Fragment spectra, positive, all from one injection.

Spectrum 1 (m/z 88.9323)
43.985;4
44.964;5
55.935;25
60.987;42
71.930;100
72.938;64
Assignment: Reads as inorganic or metal-containing ion. (p = 0.80).

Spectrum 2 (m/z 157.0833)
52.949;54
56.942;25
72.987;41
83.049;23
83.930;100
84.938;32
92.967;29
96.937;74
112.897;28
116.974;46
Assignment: Reads as inorganic or metal-containing ion. (p = 0.80).

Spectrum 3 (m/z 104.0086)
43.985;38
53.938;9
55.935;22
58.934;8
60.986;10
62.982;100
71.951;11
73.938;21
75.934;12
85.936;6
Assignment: Reads as inorganic or metal-containing ion. (p = 0.80).

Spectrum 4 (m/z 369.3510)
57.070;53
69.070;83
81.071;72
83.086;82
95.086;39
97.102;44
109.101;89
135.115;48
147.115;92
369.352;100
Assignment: Composition C27H45+; not identified further. Likely class: Steroids and steroid derivatives. (p = 1.00).
Peaks:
  m/z 369.352 C27H45+ precursor
  m/z 109.101 C8H13+
  m/z 95.086 C7H11+
  m/z 83.086 C6H11+
  m/z 81.071 C6H9+
  m/z 69.070 C5H9+
  m/z 57.070 C4H9+

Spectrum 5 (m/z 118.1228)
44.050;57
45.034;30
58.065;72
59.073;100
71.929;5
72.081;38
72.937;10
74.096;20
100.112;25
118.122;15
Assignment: Likely N,N-Diethylethanolamine, CCN(CC)CCO (C6H15NO, [M+H]+). Likely class: Organonitrogen compounds. (p = 0.80).
Peaks:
  m/z 118.122 C6H16NO+ precursor
  m/z 100.112 C6H14N+ (loss of H2O)
  m/z 74.096 C4H12N+ (loss of C2H4O)
  m/z 72.081 C4H10N+ (loss of C2H6O)
  m/z 58.065 C3H8N+ (loss of C3H8O)
  m/z 45.034 C2H5O+ (loss of C4H11N)
  m/z 44.050 C2H6N+ (loss of C4H10O)
Candidates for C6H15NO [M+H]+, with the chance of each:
  N,N-Diethylethanolamine, CCN(CC)CCO (0.80)
  something else (0.20)

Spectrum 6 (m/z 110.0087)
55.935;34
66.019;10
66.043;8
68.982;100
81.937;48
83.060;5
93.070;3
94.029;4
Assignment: Reads as inorganic or metal-containing ion. (p = 0.80).

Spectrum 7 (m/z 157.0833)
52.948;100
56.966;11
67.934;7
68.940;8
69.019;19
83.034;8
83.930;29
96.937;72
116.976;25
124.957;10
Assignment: Reads as inorganic or metal-containing ion. (p = 0.80).

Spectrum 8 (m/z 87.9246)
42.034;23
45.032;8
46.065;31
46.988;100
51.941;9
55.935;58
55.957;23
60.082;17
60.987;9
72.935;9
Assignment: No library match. No formula scored well.

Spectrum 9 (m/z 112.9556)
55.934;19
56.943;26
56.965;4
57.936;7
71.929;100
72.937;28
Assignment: Reads as inorganic or metal-containing ion. (p = 0.80).

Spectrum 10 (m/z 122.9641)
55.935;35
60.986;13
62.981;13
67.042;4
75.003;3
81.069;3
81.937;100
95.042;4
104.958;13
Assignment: Reads as inorganic or metal-containing ion. (p = 0.80).

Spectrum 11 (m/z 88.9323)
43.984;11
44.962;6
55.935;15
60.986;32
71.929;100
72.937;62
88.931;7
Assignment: Reads as inorganic or metal-containing ion. (p = 0.80).

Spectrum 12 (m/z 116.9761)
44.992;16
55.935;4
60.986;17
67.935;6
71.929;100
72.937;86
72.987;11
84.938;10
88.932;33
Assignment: Reads as inorganic or metal-containing ion. (p = 0.80).

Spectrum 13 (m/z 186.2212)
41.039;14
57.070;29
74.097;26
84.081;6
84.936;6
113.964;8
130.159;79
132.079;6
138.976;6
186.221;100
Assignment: Tentative composition C12H28N+. This spectrum alone may not be enough to confirm it. (p = 0.84).
Peaks:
  m/z 186.221 C12H28N+ precursor
  m/z 130.159 C8H20N+ (loss of C4H8)
  m/z 74.097 C4H12N+ (loss of C8H16)
  m/z 57.070 C4H9+ (loss of C8H19N)
  m/z 41.039 C3H5+ (loss of C9H23N)

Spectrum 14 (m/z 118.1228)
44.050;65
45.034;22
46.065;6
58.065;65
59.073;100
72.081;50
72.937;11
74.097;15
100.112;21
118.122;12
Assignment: Likely N,N-Diethylethanolamine, CCN(CC)CCO (C6H15NO, [M+H]+). (p = 0.80).
Peaks:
  m/z 118.122 C6H16NO+ precursor
  m/z 100.112 C6H14N+ (loss of H2O)
  m/z 74.097 C4H12N+ (loss of C2H4O)
  m/z 72.081 C4H10N+ (loss of C2H6O)
  m/z 58.065 C3H8N+ (loss of C3H8O)
  m/z 46.065 C2H8N+ (loss of C4H8O)
  m/z 45.034 C2H5O+ (loss of C4H11N)
  m/z 44.050 C2H6N+ (loss of C4H10O)
Candidates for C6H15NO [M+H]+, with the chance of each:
  N,N-Diethylethanolamine, CCN(CC)CCO (0.80)
  something else (0.20)

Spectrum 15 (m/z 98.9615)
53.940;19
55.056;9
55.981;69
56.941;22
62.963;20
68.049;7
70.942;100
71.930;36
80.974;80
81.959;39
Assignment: Reads as inorganic or metal-containing ion. (p = 0.80).

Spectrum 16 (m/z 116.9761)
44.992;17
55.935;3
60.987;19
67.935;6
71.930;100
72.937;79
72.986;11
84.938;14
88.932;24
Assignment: Reads as inorganic or metal-containing ion. (p = 0.80).

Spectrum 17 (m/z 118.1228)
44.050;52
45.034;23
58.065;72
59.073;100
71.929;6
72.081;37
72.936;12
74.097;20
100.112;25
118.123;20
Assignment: Likely N,N-Diethylethanolamine, CCN(CC)CCO (C6H15NO, [M+H]+). Likely class: Organonitrogen compounds. (p = 0.80).
Peaks:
  m/z 118.123 C6H16NO+ precursor
  m/z 100.112 C6H14N+ (loss of H2O)
  m/z 74.097 C4H12N+ (loss of C2H4O)
  m/z 72.081 C4H10N+ (loss of C2H6O)
  m/z 58.065 C3H8N+ (loss of C3H8O)
  m/z 45.034 C2H5O+ (loss of C4H11N)
  m/z 44.050 C2H6N+ (loss of C4H10O)
Candidates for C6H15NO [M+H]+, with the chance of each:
  N,N-Diethylethanolamine, CCN(CC)CCO (0.80)
  something else (0.20)

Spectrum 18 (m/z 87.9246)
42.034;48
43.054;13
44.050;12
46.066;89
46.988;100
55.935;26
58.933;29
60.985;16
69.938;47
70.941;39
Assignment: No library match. No formula scored well.

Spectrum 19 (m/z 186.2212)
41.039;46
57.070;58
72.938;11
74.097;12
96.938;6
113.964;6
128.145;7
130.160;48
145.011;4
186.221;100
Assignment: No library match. No formula scored well. Fragments with one fitting formula: 74.097 C4H12N+, 57.070 C4H9+.

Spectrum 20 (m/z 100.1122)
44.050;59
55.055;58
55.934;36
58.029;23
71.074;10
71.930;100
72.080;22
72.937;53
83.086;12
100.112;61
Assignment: C6H14N+; most likely C6H13N as [M+H]+. No structure assigned.

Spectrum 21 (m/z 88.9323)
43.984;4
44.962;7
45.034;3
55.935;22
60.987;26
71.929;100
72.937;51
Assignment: Reads as inorganic or metal-containing ion. (p = 0.80).

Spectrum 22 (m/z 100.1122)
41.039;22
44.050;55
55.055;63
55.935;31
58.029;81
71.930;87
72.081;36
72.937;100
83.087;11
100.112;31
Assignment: C6H14N+; most likely C6H13N as [M+H]+. No structure assigned. Much of the strong signal is not assigned to this ion.

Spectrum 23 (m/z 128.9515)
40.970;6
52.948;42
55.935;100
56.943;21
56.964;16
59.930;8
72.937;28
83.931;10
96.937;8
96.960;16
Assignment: Reads as inorganic or metal-containing ion. (p = 0.80).

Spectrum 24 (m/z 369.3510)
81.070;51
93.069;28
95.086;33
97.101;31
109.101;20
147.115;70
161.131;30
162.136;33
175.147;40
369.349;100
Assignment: Composition C27H45+; not identified further.

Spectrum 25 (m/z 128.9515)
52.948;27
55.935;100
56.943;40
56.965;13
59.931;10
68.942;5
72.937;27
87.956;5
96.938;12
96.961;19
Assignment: Reads as inorganic or metal-containing ion. (p = 0.80).

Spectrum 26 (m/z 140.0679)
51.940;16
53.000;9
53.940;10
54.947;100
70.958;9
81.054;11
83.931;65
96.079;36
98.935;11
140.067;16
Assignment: Tentative composition C5H11NNaO2+. This spectrum alone may not be enough to confirm it. Much of the strong signal is not assigned to this ion.

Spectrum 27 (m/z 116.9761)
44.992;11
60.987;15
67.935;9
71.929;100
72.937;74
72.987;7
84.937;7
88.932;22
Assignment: Reads as inorganic or metal-containing ion. (p = 0.80).

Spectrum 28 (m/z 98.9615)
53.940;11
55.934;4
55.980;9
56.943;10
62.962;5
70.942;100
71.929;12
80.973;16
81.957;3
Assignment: Reads as inorganic or metal-containing ion. (p = 0.80).

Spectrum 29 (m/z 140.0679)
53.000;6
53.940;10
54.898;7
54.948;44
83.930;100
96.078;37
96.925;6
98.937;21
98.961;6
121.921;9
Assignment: Tentative composition C5H11NNaO2+. This spectrum alone may not be enough to confirm it. Much of the strong signal is not assigned to this ion.

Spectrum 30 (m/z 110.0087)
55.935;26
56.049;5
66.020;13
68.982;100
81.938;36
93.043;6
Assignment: Reads as inorganic or metal-containing ion. (p = 0.80).

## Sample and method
Organism: Homo sapiens
Mass spectrometer: 6545 Q-TOF LC/MS
Data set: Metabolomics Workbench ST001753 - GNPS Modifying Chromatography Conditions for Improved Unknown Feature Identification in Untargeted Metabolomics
Tags: GNPS
